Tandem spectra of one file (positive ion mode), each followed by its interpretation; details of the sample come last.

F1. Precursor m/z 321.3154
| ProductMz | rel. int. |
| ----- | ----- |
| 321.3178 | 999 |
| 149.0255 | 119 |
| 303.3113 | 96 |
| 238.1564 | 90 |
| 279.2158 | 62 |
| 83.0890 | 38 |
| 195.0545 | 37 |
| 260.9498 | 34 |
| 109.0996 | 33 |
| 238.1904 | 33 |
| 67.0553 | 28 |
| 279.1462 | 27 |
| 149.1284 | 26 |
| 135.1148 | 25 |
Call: Tentative composition C22H41O+. A better scan would help confirm this. It comes off at 4.5 min.

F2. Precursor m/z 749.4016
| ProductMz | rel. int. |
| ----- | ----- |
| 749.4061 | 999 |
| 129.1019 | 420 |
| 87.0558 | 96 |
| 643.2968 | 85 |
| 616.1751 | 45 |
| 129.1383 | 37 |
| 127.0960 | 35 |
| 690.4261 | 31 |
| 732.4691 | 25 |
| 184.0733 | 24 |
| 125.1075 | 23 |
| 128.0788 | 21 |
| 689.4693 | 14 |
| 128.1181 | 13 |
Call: Fragments with one fitting formula: 129.1383 C7H17N2+, 125.1075 C7H13N2+, 87.0558 C3H7N2O+. No formula scored well. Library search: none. It comes off at 4.9 min.

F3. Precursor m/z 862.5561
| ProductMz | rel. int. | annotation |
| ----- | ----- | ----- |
| 363.2903 | 999 | C23H39O3+ |
| 385.2747 | 818 | C25H37O3+ |
| 862.5617 | 619 | precursor |
| 845.5316 | 426 | C48H78O10P+ (NH3 lost) |
| 827.5223 | 100 | C48H76O9P+ (H2O + NH3 lost) |
| 673.5172 | 43 |  |
| 387.2916 | 35 |  |
| 361.2745 | 29 |  |
Call: Tentative composition C48H81NO10P+. It comes off at 4.9 min.

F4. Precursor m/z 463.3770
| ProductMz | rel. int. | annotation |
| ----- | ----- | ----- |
| 463.3788 | 999 | precursor |
| 445.3676 | 335 | C29H49O3+ (H2O lost) |
| 403.3542 | 120 |  |
| 177.0907 | 115 | C11H13O2+ |
| 417.3786 | 54 |  |
| 139.0757 | 51 | C8H11O2+ |
| 427.3685 | 41 |  |
| 167.0740 | 37 |  |
| 125.0603 | 31 | C7H9O2+ |
| 399.3572 | 31 |  |
| 446.1367 | 25 |  |
| 301.1305 | 21 |  |
| 430.0930 | 20 |  |
| 320.1825 | 17 |  |
Call: Tentative composition C29H51O4+. This spectrum alone may not be enough to confirm it. It comes off at 5.0 min.
Chance of each structure for C29H50O4 [M+H]+: CC1=C(C)C(=O)C2(CCC(C)(O)CCCC(C)CCCC(C)CCCC(C)C)OC2(C)C1=O 0.06; Alpha-Tocospiro A, CC(=O)C1(O)C(C)=C(C)C(=O)C12CCC(C)(CCCC(C)CCCC(C)CCCC(C)C)O2 0.06; CC1=C(CCC(C)(O)CCCC(C)CCCC(C)CCCC(C)C)C(=O)C2(C)OC2(C)C1=O 0.06; CC(=O)C12OC(C)(CCCC(C)CCCC(C)CCCC(C)C)CCC1(O)C(=O)C(C)=C2C 0.03; not listed 0.79

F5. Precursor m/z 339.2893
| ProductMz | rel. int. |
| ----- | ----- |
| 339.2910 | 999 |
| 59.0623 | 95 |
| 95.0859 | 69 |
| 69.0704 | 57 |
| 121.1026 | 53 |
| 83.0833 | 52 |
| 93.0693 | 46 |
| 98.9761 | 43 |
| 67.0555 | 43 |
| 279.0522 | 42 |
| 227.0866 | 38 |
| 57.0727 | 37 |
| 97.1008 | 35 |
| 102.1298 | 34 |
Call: The ion is C21H39O3+. It comes off at 5.1 min.

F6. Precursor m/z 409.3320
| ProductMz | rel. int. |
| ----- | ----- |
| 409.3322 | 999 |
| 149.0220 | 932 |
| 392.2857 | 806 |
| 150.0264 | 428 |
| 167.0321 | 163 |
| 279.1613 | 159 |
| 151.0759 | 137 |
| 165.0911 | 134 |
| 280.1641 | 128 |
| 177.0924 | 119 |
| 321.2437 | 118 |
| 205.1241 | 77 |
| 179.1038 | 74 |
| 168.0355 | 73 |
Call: No formula scored well. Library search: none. It comes off at 4.9 min.

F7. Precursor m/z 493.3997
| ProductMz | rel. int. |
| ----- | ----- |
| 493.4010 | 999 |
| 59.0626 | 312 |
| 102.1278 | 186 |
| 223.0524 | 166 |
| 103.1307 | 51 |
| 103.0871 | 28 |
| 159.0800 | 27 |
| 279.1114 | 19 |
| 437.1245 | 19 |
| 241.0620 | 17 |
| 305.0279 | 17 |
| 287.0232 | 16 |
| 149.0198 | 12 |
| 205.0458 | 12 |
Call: Fragments with one fitting formula: 103.0871 C4H11N2O+, 102.1278 C6H16N+. No formula scored well. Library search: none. It comes off at 4.5 min.

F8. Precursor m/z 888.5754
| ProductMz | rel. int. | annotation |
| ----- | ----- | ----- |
| 888.5765 | 999 | precursor |
| 389.3046 | 771 | C25H41O3+ |
| 385.2744 | 560 | C25H37O3+ |
| 871.5505 | 312 | C50H80O10P+ (NH3 lost) |
| 387.2870 | 159 | C25H39O3+ |
| 853.5405 | 78 | C50H78O9P+ (H2O + NH3 lost) |
| 835.5195 | 31 |  |
| 699.5363 | 24 |  |
| 830.5797 | 22 |  |
| 611.5074 | 14 |  |
| 59.0620 | 13 |  |
| 589.5242 | 11 |  |
| 697.5234 | 10 |  |
| 267.1962 | 10 |  |
Call: Tentative composition C50H83NO10P+. It comes off at 5.1 min.

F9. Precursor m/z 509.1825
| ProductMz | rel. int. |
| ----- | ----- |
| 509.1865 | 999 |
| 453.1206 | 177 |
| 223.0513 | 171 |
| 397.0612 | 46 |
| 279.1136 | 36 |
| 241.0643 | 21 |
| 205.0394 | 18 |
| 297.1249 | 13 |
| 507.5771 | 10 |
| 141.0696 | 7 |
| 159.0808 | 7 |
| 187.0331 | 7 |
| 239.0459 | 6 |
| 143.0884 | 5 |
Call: Reads as metal adduct ion. It comes off at 4.7 min.

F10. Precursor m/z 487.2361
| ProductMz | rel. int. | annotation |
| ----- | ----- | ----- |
| 417.1600 | 999 | C19H31O6P2+ (C5H10 lost) |
| 487.2354 | 502 | precursor |
| 361.0960 | 102 | C15H23O6P2+ |
| 147.0187 | 91 |  |
| 229.0011 | 52 | C5H11O6P2+ |
| 165.0291 | 42 |  |
| 210.9936 | 30 |  |
| 427.3702 | 29 |  |
| 159.0182 | 22 |  |
| 147.1185 | 20 |  |
| 305.0337 | 16 |  |
| 452.3728 | 15 |  |
| 427.3540 | 14 |  |
| 231.1399 | 11 |  |
Call: Likely formula C24H40O6P2 ([M+H]+, ion C24H41O6P2+). It comes off at 5.1 min.
Chance of each structure for C24H40O6P2 [M+H]+: CC(C)(C)COP1OCC2(CO1)COP(Oc1ccc(C(C)(C)C)cc1C(C)(C)C)OC2 (in silico) 0.20; not listed 0.80

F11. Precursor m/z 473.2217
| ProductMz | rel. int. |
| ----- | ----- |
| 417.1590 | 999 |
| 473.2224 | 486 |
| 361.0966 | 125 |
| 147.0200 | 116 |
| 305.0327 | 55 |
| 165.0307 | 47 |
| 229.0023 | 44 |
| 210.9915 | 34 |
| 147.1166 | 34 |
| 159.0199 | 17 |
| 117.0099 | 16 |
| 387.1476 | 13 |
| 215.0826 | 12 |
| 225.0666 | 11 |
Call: Neutral losses: C4H8 to 417.1590. Candidate ion formulas, none certain: C23H39O6P2+ 0.26. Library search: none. It comes off at 4.6 min.

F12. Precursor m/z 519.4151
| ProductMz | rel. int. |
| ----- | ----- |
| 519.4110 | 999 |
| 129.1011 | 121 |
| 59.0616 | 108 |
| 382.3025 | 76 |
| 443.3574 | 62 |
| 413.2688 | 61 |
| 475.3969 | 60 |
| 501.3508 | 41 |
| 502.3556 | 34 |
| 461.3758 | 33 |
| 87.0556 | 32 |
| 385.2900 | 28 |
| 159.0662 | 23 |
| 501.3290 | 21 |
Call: Fragments with one fitting formula: 87.0556 C3H7N2O+. No formula scored well. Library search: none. It comes off at 4.4 min.

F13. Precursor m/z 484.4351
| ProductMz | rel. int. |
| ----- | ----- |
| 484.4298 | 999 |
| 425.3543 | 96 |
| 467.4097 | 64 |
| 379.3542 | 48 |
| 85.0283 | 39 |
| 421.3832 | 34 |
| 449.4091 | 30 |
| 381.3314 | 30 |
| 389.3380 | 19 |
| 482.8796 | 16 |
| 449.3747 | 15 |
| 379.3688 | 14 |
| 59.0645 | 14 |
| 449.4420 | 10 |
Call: Neutral losses: NH3 to 467.4097. Fragments with one fitting formula: 85.0283 C4H5O2+. No formula scored well. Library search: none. It comes off at 4.4 min.

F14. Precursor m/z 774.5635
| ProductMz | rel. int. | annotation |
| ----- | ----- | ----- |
| 774.5614 | 999 | precursor |
| 756.5519 | 756 | C42H79NO8P+ (H2O lost) |
| 184.0724 | 172 | C5H15NO4P+ |
Call: Likely the lipid PC 34:2;O (C42H80NO9P, [M+H]+). It comes off at 4.4 min.

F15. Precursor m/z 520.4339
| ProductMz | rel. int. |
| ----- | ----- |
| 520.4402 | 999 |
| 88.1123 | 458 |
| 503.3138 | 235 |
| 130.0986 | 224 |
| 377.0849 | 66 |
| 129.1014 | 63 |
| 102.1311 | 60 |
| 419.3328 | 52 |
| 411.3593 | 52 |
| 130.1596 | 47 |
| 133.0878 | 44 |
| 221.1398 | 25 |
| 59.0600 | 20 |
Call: Fragments with one fitting formula: 130.1596 C8H20N+, 88.1123 C5H14N+. No formula scored well. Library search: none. It comes off at 5.1 min.

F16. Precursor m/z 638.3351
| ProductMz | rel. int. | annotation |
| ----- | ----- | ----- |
| 621.3101 | 999 | C33H51O7P2+ (NH3 lost) |
| 565.2481 | 364 | C29H43O7P2+ (C4H11N lost) |
| 509.1853 | 316 | C25H35O7P2+ |
| 638.3362 | 151 | precursor |
| 453.1235 | 123 | C21H27O7P2+ |
| 335.1779 | 114 |  |
| 279.1150 | 80 |  |
| 271.2059 | 69 | C19H27O+ |
| 223.0516 | 61 | C11H12O3P+ |
| 215.1429 | 27 |  |
| 397.0616 | 27 |  |
| 433.1548 | 18 |  |
| 619.3307 | 17 |  |
| 241.1950 | 14 |  |
Call: Tentative composition C33H54NO7P2+. It comes off at 4.8 min.
Chance of each structure for C33H50O7P2 [M+NH4]+: CC(C)(C)c1ccc(OP2OCC3(CO2)COP(=O)(Oc2ccc(C(C)(C)C)cc2C(C)(C)C)OC3)c(C(C)(C)C)c1 0.39; not listed 0.61

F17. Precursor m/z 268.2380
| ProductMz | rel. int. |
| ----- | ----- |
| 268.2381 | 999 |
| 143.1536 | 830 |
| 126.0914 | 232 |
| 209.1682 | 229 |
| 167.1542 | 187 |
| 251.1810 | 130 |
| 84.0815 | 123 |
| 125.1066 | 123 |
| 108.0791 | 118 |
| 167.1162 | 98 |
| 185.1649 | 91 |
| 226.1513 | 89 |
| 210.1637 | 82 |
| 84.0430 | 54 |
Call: Fragments with one fitting formula: 167.1542 C10H19N2+, 143.1536 C8H19N2+, 84.0815 C5H10N+. Candidate ion formulas, none certain: C15H30N3O+ 0.19. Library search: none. It comes off at 5.2 min.

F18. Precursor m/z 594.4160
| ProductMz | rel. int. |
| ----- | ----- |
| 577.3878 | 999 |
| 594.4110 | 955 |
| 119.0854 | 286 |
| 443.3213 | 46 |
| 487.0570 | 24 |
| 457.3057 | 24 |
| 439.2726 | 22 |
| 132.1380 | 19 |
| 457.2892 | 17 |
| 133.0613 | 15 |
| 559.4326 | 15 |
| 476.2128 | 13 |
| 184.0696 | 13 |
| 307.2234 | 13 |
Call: Neutral losses: NH3 to 577.3878. Fragments with one fitting formula: 119.0854 C9H11+. No formula scored well. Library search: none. It comes off at 4.4 min.

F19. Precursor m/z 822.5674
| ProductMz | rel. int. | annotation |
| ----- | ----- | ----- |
| 822.5618 | 999 | precursor |
| 804.5553 | 632 | C46H79NO8P+ (H2O lost) |
| 184.0721 | 170 | C9H12O4+• |
| 639.4988 | 11 |  |
| 763.4973 | 7 |  |
Call: Likely formula C46H80NO9P ([M+H]+, ion C46H81NO9P+). Likely class: Glycerophospholipids. It comes off at 4.4 min.

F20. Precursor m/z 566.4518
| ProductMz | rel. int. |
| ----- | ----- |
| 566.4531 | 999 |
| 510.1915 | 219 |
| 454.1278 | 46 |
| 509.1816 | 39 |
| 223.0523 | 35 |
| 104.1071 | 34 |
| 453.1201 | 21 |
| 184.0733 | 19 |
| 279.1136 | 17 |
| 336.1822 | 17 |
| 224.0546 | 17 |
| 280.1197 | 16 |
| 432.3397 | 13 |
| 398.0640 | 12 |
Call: Tentative composition C30H65NO6P+. It comes off at 4.8 min.

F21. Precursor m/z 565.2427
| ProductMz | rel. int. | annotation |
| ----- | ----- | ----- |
| 565.2474 | 999 | precursor |
| 509.1850 | 696 | C25H35O7P2+ (C4H8 lost) |
| 453.1208 | 202 | C21H27O7P2+ |
| 223.0515 | 144 | C11H12O3P+ |
| 279.1144 | 93 | C15H20O3P+ |
| 335.1754 | 60 |  |
| 271.2059 | 44 | C19H27O+ |
| 397.0631 | 41 |  |
| 215.1416 | 30 |  |
| 297.1258 | 16 |  |
| 241.0590 | 16 |  |
| 431.3373 | 14 |  |
| 205.0416 | 13 |  |
| 159.0815 | 10 |  |
Call: Tentative composition C29H43O7P2+. It comes off at 4.7 min.

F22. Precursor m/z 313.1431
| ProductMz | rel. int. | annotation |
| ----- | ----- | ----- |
| 149.0228 | 999 | C8H5O3+ |
| 91.0554 | 694 | C7H7+ |
| 313.1433 | 480 | precursor |
| 205.0858 | 317 | C12H13O3+ |
| 239.0709 | 111 | C15H11O3+ (C4H10O lost) |
| 212.1360 | 76 |  |
| 296.1955 | 62 |  |
| 222.1249 | 54 |  |
| 212.0896 | 41 |  |
| 170.1236 | 39 |  |
| 65.0433 | 37 |  |
| 295.2282 | 27 |  |
| 170.0817 | 26 |  |
| 245.2172 | 25 |  |
Call: Likely Benzyl butyl phthalate, CCCCOC(=O)c1ccccc1C(=O)OCc1ccccc1 or a close isomer (C19H20O4, [M+H]+). It comes off at 5.0 min.
Chance of each structure for C19H20O4 [M+H]+: Benzyl butyl phthalate, CCCCOC(=O)c1ccccc1C(=O)OCc1ccccc1 0.44; not listed 0.56

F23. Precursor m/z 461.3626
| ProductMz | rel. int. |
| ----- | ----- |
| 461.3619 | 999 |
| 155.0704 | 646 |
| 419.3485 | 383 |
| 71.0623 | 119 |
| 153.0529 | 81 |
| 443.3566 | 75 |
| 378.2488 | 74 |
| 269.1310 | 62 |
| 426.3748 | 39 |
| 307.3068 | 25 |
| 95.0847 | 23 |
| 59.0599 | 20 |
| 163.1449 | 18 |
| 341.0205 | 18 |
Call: Tentative composition C29H49O4+. This spectrum alone may not be enough to confirm it. It comes off at 5.2 min.

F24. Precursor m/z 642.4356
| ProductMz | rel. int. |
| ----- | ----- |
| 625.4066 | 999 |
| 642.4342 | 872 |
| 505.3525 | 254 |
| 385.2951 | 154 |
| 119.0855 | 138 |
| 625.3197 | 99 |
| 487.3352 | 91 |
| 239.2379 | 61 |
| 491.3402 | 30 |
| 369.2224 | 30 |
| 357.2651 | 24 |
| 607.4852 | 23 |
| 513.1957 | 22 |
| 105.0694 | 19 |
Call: Neutral losses: NH3 to 625.4066. Fragments with one fitting formula: 119.0855 C9H11+. No formula scored well. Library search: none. It comes off at 4.6 min.

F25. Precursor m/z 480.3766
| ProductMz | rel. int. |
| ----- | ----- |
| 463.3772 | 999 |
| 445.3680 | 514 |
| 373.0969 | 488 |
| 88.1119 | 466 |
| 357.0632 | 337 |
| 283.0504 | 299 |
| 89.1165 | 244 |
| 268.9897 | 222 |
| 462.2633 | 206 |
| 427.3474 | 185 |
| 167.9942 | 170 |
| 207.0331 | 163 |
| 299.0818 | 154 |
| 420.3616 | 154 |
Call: Fragments with one fitting formula: 88.1119 C5H14N+. No formula scored well. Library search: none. It comes off at 4.4 min.

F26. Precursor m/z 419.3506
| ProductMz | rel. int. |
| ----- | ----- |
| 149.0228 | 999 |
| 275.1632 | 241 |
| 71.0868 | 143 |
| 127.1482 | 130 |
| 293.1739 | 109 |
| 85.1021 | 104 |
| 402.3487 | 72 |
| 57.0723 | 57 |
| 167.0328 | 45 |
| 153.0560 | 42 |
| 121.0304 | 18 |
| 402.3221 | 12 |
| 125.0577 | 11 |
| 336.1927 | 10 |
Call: Fragments with one fitting formula: 127.1482 C9H19+, 85.1021 C6H13+. No formula scored well. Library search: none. It comes off at 5.0 min.

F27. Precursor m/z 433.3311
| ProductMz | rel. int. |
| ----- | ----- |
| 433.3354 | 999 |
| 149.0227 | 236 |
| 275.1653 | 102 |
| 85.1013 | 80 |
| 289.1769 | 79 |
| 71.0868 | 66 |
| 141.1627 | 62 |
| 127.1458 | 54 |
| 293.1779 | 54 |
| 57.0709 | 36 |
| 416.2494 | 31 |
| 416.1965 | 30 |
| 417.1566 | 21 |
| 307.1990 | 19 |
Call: Fragments with one fitting formula: 85.1013 C6H13+, 57.0709 C4H9+. Candidate ion formulas, none certain: C27H45O4+ 0.27. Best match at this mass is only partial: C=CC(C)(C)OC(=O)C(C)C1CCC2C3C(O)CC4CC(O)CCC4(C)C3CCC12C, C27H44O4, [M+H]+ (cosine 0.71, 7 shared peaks). It comes off at 5.1 min.

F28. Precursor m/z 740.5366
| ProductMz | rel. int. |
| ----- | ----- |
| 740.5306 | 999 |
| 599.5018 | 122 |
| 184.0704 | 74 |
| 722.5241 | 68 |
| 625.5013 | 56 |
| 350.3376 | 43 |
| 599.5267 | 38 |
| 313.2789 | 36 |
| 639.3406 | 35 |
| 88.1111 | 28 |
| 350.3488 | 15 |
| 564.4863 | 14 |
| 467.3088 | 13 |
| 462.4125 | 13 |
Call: Neutral losses: H2O to 722.5241. Fragments with one fitting formula: 88.1111 C5H14N+. No formula scored well. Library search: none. It comes off at 5.1 min.

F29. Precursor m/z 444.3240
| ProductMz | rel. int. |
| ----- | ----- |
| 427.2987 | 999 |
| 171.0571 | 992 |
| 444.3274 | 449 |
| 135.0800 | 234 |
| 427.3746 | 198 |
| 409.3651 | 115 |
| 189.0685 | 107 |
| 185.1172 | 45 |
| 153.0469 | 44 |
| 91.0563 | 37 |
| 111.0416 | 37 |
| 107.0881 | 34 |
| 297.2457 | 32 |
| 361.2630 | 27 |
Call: Neutral losses: NH3 to 427.2987. Candidate ion formulas, none certain: C24H47NO4P+ 0.16. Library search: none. It comes off at 5.0 min.

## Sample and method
Study design: Untargeted lipidomics compares hepatic lipid profiles of wild type and knockout mice fed a high fat diet for 10 weeks. Each sample pooled liver tissue from three mice of the same group.
Run type: pooled QC
Method: QTOF positive mode
Study: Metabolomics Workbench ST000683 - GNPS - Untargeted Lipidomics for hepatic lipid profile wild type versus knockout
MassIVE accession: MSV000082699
